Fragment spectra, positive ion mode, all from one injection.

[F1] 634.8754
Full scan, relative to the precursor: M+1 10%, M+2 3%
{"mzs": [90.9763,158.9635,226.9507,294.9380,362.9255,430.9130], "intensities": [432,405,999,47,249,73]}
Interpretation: Reads as inorganic or metal-containing ion. (p = 0.80). Retention time: 9.0 min. CE 35.

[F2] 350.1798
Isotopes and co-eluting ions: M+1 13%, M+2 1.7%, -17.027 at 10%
{"mzs": [90.9761,106.9602,114.0818,149.8518,222.1204,277.1260,279.1415,284.1358,289.1260,291.1416,335.6937,345.1989,350.1791], "intensities": [26,7,7,6,40,7,20,9,10,64,7,7,999], "ann": ["","","","","C9H17N3NaO2+ loss of C5H8N2O2","C11H18N4NaO3+ loss of C3H7NO","C11H20N4NaO3+ loss of C3H5NO","","C12H18N4NaO3+ loss of C2H7NO","C12H20N4NaO3+ loss of C2H5NO","","","precursor"]}
Interpretation: Best ion formula, uncertain: C14H25N5NaO4+. Another ion of the same compound would help confirm this. (p = 0.69). Retention time: 9.0 min. CE 35.

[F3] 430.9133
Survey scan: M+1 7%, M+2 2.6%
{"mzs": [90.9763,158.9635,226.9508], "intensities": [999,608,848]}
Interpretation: Likely salt cluster ion: C6H6O12Na7+. (p = 0.84). Retention time: 9.0 min. CE 35.

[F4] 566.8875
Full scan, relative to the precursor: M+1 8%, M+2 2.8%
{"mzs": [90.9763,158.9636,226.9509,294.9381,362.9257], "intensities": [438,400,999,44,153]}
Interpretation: Reads as inorganic or metal-containing ion. (p = 0.80). Retention time: 9.0 min. CE 35.

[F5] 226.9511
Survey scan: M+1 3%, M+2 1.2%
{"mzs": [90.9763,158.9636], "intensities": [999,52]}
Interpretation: Likely salt cluster ion: C3H3O6Na4+. (p = 0.97). Retention time: 9.0 min. CE 35.

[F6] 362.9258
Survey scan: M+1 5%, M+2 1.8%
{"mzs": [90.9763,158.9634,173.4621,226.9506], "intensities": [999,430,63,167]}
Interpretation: Reads as inorganic or metal-containing ion. (p = 0.80). Retention time: 9.0 min. CE 35.

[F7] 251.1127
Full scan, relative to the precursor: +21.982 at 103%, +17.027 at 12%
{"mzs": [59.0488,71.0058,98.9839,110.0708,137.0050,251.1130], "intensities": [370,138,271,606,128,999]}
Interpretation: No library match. Formula: undetermined. Retention time: 9.0 min. CE 35.

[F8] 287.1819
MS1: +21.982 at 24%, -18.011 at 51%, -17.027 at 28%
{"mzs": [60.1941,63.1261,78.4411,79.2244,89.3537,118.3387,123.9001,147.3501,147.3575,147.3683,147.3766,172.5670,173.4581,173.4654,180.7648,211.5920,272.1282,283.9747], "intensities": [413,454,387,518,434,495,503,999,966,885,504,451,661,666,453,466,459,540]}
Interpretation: The ion is C11H23N6O3+. This scan alone may not settle the call. Some main peaks are unassigned, so the spectrum may be mixed. Retention time: 9.0 min. CE 35.

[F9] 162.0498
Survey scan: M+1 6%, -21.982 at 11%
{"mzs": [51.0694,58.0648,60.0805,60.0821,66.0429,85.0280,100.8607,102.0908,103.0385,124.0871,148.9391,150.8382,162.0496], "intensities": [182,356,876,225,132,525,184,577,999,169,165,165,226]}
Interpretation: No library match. Formula: undetermined. Retention time: 9.0 min. CE 35.

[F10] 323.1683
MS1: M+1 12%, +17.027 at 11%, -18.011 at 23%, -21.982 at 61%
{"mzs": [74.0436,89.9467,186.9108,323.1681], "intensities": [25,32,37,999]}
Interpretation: The ion is C13H24N4NaO4+. Another ion of the same compound would help confirm this. Retention time: 9.1 min. CE 35.

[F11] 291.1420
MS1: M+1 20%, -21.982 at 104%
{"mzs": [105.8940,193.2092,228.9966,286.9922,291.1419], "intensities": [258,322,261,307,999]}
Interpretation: Best ion formula, uncertain: C12H20N4NaO3+. Another ion of the same compound would help confirm this. Some main peaks are unassigned, so the spectrum may be mixed. Retention time: 9.1 min. CE 35.

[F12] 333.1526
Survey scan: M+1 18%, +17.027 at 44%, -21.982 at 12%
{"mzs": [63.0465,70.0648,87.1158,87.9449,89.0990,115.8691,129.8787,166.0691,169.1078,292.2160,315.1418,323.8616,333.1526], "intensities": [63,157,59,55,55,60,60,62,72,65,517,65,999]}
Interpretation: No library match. Ranked ion formulas (unconfirmed): C14H22N4NaO4+ (45% of fragment height). Precursor loses H2O to 315.1418. Retention time: 9.1 min. CE 35.

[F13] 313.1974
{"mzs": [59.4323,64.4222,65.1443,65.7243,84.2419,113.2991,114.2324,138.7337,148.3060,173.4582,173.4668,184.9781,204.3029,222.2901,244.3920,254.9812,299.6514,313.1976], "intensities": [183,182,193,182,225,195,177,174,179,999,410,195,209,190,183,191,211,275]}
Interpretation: The ion is C13H25N6O3+. This scan alone may not settle the call. Some main peaks are unassigned, so the spectrum may be mixed. Retention time: 9.1 min. CE 35.

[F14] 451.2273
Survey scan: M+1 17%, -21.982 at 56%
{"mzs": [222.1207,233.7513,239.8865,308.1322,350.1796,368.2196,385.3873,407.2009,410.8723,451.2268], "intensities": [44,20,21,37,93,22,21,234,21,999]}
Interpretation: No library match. Formula: undetermined. Retention time: 9.1 min. CE 35.

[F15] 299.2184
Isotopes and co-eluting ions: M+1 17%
{"mzs": [60.0109,70.0648,104.9532,119.9356,162.0489,169.1077,184.2121,184.8877,197.1033,214.1289,282.1910,299.2181], "intensities": [106,700,123,109,116,263,117,165,130,122,196,999], "ann": ["","C4H8N+","","","","C7H13N4O+ loss of C6H14N2O","","","C8H13N4O2+ loss of C5H14N2","C8H16N5O2+ loss of C5H11N","C13H24N5O2+ loss of NH3","precursor"]}
Interpretation: Best ion formula, uncertain: C13H27N6O2+. This scan alone may not settle the call. (p = 0.73). Retention time: 9.1 min. CE 35.

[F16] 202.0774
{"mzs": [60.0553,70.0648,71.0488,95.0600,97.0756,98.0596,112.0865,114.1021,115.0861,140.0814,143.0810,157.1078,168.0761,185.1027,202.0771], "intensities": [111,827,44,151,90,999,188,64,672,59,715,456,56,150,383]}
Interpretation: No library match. Formula: undetermined. The spectrum may be mixed. Retention time: 9.1 min. CE 35.

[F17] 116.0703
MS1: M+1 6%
{"mzs": [70.0648,116.0702], "intensities": [999,102], "ann": ["C4H8N+ pyrrolinium (proline/pyrrolidine immonium)","precursor"]}
Interpretation: [M+H]+ of C5H9NO2, probably Proline, O=C(O)C1CCCN1. Class: Carboxylic acids and derivatives. This scan alone may not settle the call. (p = 0.75). Retention time: 9.1 min. CE 35.
Ranked candidates for C5H9NO2 [M+H]+: Proline, O=C(O)C1CCCN1, p=0.75; 2-(prop-1-enylamino)acetic acid, CC=CNCC(=O)O, p=0.03; something else, p=0.22

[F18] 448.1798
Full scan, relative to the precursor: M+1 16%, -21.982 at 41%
{"mzs": [68.9636,111.0118,137.0370,149.0767,221.0515,250.1152,295.6781,307.1365,420.1838,430.1667,448.1791], "intensities": [8,7,9,8,8,92,8,25,11,18,999], "ann": ["","","","","","C10H17N3NaO3+ loss of C8H10N2O4","","C12H20N4NaO4+ loss of C6H7NO3","C17H27N5NaO6+ loss of CO","C18H25N5NaO6+ loss of H2O","precursor"]}
Interpretation: Best ion formula, uncertain: C18H27N5NaO7+. (p = 0.56). Retention time: 9.2 min. CE 35.

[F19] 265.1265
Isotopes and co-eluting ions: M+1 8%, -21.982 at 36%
{"mzs": [59.0046,85.9377,168.0739,247.1160,265.1261], "intensities": [14,11,31,30,999], "ann": ["","","C5H11N3NaO2+ loss of C5H7NO","C10H16N4NaO2+ loss of H2O","precursor"]}
Interpretation: Best ion formula, uncertain: C10H18N4NaO3+. (p = 0.54). Retention time: 9.2 min. CE 35.
Ranked candidates for C10H18N4O3 [M+Na]+: CC(NC(=O)CNC(=O)C1CCCN1)C(N)=O (in silico), p=0.10; something else, p=0.90

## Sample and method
Sample origin: Homo sapiens
Instrument: Obitrap ID-X Tribrid
Study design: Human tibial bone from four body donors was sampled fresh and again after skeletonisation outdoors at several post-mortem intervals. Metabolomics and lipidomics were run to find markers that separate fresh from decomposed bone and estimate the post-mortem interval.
Sample metadata: decomposition stage: Fresh; material: tibial bone; time: 2-10 days (fresh, pre-placement); method: HILIC, positive ESI, metabolomics; clinical group: deceased body donor
Project: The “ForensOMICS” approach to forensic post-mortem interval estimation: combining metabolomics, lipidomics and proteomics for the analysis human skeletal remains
